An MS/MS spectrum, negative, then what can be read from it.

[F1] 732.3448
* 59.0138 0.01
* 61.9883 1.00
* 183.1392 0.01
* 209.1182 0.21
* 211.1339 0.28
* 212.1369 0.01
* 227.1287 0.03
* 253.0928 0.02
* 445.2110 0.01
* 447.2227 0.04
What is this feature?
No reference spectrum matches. Formula candidates: C34H54NO16- 0.85. Under C34H54NO16-: peaks explained: 211.1339 C12H19O3-, 209.1182 C12H17O3-. CE 27.5.

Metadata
Organism listed for the study: Bergenia purpurascens
Acquired on: Q Exactive
Study: Reference metabolome of Bergenia purpurascens, several tissues, redundant spectra removed
